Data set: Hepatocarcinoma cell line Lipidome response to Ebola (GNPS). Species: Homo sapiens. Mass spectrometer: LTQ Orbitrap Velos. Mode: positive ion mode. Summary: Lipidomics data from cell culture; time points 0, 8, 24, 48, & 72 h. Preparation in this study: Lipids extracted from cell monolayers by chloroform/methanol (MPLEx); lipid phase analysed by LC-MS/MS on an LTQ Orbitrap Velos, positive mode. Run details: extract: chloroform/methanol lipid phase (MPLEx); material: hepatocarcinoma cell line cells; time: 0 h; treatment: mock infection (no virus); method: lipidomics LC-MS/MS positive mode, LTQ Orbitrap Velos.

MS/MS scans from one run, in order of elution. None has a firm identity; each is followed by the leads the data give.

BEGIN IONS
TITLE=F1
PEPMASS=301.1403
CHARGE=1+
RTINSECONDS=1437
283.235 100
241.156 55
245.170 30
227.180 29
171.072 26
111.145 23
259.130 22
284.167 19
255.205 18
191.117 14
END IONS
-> Tentative composition C16H22NaO4+.

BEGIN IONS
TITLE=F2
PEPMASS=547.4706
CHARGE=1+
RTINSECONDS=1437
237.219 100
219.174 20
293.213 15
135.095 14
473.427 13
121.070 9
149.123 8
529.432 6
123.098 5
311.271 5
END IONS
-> Tentative composition C35H63O4+. A better scan would help confirm this.

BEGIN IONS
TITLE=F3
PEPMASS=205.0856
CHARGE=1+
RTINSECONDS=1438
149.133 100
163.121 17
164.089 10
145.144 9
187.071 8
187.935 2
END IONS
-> Tentative composition C12H13O3+. A better scan would help confirm this. Much of the strong signal is not assigned to this ion.

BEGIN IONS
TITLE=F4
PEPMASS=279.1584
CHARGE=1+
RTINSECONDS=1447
149.023 100 C8H5O3+
279.156 15
269.875 3
95.969 3
265.211 2
END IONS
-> Likely formula C16H22O4 ([M+H]+, ion C16H23O4+). Likely class: Benzene and substituted derivatives.
Ranked candidates for C16H22O4 [M+H]+: Dibutyl phthalate, CCCCOC(=O)c1ccccc1C(=O)OCCCC, p=0.27 | Octyl hydrogen phthalate, CCCCCCCCOC(=O)c1ccccc1C(=O)O, p=0.08 | Diisobutyl phthalate, CC(C)COC(=O)c1ccccc1C(=O)OCC(C)C, p=0.07 | none of these, p=0.58

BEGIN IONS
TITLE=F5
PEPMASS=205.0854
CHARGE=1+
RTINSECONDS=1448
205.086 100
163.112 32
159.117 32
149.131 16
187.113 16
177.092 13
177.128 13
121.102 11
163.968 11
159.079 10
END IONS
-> The ion is C12H13O3+. A better scan would help confirm this.

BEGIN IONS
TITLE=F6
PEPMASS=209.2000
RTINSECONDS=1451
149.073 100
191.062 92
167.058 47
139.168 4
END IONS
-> Tentative composition C13H25N2+. A better scan would help confirm this. Much of the strong signal is not assigned to this ion.

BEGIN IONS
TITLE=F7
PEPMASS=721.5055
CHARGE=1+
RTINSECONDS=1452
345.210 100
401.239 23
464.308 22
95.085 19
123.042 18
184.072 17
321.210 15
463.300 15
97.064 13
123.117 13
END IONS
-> Small ions: 123.117 C9H15+, 95.085 C7H11+.

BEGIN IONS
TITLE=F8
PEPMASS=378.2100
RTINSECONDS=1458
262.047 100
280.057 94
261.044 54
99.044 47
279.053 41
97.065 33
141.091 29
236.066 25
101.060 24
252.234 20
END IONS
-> Small ions: 141.091 C8H13O2+, 101.060 C5H9O2+, 99.044 C5H7O2+, 97.065 C6H9O+.

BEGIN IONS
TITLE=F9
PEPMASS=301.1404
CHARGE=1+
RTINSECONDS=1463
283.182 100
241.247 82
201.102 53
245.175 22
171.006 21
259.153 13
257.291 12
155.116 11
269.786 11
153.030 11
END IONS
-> The ion is C16H22NaO4+. Another ion of the same compound would help confirm this.

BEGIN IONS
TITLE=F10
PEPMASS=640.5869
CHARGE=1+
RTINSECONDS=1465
283.263 100 C18H35O2+
311.295 21 C20H39O2+
255.232 14 C16H31O2+
312.299 7
622.615 5
284.268 5
264.271 3
341.835 3
240.022 3
212.139 3
END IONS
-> Tentative composition C39H78NO5+.

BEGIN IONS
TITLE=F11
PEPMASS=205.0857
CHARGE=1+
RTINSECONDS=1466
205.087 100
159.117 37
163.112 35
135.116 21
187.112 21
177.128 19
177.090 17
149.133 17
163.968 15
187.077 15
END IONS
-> Tentative composition C12H13O3+. A better scan would help confirm this.

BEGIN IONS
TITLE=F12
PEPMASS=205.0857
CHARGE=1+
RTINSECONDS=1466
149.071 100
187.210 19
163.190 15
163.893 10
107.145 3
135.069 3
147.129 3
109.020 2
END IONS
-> Tentative composition C12H13O3+. A better scan would help confirm this. Much of the strong signal is not assigned to this ion.

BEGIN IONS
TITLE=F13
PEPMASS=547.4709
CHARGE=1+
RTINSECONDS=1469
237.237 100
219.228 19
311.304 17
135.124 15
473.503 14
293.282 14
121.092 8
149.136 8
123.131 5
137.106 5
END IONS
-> Tentative composition C35H63O4+. A better scan would help confirm this. Much of the strong signal is not assigned to this ion.

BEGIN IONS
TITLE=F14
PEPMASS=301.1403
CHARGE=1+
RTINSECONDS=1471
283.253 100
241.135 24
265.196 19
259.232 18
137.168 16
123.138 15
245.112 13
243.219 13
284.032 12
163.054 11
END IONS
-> The ion is C16H22NaO4+. Another ion of the same compound would help confirm this.

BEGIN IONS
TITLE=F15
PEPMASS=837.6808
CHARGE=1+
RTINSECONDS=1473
654.616 100
778.608 42 C44H86NNaO6P+ loss of C3H9N
146.982 10 C2H5NaO4P+
837.683 7 precursor
184.073 3
614.624 2
632.635 2
END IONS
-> Likely the lipid SM 42:1;O2 (C47H95N2O6P, [M+Na]+).

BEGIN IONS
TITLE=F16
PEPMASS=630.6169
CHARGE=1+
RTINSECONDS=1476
264.269 100 C18H34N+
282.279 19 C18H36NO+
252.269 12 C17H34N+
END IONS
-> Tentatively the lipid Cer 42:2;O2 (C42H81NO3, [M+H-H2O]+).

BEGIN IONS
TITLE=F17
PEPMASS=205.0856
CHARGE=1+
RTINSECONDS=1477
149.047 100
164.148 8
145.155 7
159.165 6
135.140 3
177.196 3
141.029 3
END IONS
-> Tentative composition C12H13O3+. A better scan would help confirm this. Much of the strong signal is not assigned to this ion.

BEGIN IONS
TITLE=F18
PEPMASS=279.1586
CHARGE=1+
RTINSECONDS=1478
149.023 100 C8H5O3+
279.157 16 precursor
109.101 4
206.081 3
137.096 3
191.107 3
261.154 3
113.916 3
END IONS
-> Tentatively Dibutyl phthalate, CCCCOC(=O)c1ccccc1C(=O)OCCCC or a related isomer (C16H22O4, [M+H]+). Likely class: Benzene and substituted derivatives.
Ranked candidates for C16H22O4 [M+H]+: Dibutyl phthalate, CCCCOC(=O)c1ccccc1C(=O)OCCCC, p=0.51 | Diisobutyl phthalate, CC(C)COC(=O)c1ccccc1C(=O)OCC(C)C, p=0.07 | MEHP, CCCCC(CC)COC(=O)c1ccccc1C(=O)O, p=0.05 | none of these, p=0.37

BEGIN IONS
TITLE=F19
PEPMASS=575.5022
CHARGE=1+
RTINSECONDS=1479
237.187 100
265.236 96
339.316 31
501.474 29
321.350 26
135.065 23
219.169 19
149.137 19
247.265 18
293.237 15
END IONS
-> Tentative composition C37H67O4+.

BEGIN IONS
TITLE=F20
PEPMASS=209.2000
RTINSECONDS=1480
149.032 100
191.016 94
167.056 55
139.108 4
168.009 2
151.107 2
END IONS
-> Tentative composition C13H25N2+. A better scan would help confirm this. Much of the strong signal is not assigned to this ion.

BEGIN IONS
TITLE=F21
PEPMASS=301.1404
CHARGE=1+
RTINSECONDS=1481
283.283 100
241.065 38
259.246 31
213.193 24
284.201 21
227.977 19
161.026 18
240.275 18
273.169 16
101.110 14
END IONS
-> The ion is C16H22NaO4+. Another ion of the same compound would help confirm this.

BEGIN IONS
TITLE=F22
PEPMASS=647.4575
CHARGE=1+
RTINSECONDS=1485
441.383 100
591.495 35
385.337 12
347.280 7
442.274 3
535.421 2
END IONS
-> The ion is C42H64O3P+. A better scan would help confirm this.

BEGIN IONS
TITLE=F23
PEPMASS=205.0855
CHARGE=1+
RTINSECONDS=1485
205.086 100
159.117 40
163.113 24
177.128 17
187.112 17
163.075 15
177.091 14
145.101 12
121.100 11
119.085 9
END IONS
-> Tentative composition C12H13O3+. A better scan would help confirm this.

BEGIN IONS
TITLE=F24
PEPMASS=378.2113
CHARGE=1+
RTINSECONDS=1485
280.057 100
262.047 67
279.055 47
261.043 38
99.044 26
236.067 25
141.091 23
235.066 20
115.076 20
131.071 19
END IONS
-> Tentative composition C17H32NO8+. This spectrum alone may not be enough to confirm it.

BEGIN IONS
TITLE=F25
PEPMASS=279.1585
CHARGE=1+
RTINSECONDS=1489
149.023 100 C8H5O3+
279.156 14 precursor
104.024 3
264.006 3
229.104 3
215.176 3
END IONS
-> Likely formula C16H22O4 ([M+H]+, ion C16H23O4+). Likely class: Benzene and substituted derivatives.
Ranked candidates for C16H22O4 [M+H]+: Dibutyl phthalate, CCCCOC(=O)c1ccccc1C(=O)OCCCC, p=0.27 | Diisobutyl phthalate, CC(C)COC(=O)c1ccccc1C(=O)OCC(C)C, p=0.08 | Octyl hydrogen phthalate, CCCCCCCCOC(=O)c1ccccc1C(=O)O, p=0.07 | 2-Methyl butyl propyl phthalate, CCCOC(=O)c1ccccc1C(=O)OCC(C)CC, p=0.03 | none of these, p=0.55

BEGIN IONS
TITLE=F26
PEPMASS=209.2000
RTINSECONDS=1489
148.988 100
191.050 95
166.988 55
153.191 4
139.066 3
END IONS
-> Tentative composition C13H25N2+. A better scan would help confirm this. Much of the strong signal is not assigned to this ion.

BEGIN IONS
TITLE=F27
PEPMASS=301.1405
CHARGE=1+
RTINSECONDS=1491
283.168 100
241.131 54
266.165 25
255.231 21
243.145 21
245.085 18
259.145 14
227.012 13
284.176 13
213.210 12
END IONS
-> Tentative composition C16H22NaO4+.

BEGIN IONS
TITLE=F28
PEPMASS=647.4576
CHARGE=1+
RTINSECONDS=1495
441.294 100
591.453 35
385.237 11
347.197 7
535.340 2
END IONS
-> Tentative composition C42H64O3P+. A better scan would help confirm this.

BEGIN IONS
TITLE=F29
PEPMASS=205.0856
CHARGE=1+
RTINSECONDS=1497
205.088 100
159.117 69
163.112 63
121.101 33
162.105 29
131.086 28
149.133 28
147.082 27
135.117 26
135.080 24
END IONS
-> Tentative composition C12H13O3+. This spectrum alone may not be enough to confirm it.

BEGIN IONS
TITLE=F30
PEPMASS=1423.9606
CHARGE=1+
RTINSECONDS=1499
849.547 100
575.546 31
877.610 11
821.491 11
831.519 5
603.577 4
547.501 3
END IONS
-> Tentative composition C77H142NaO17P2+. A better scan would help confirm this. Much of the strong signal is not assigned to this ion.

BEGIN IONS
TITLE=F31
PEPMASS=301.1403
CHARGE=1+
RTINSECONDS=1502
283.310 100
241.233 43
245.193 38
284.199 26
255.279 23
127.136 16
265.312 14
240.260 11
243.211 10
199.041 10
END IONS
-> Tentative composition C16H22NaO4+. A better scan would help confirm this.

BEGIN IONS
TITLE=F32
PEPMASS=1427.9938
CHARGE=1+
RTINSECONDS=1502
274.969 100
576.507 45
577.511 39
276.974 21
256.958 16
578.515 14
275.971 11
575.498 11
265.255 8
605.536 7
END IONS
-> Tentative composition C79H145O17P2+. This spectrum alone may not be enough to confirm it.

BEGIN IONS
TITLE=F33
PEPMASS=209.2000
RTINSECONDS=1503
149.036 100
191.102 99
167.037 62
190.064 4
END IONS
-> The ion is C13H25N2+. A better scan would help confirm this. Much of the strong signal is not assigned to this ion.

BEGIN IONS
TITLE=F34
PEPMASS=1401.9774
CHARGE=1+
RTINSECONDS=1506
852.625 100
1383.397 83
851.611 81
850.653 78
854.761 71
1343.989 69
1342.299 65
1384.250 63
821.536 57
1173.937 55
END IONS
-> Tentative composition C77H143O17P2+. Another ion of the same compound would help confirm this.
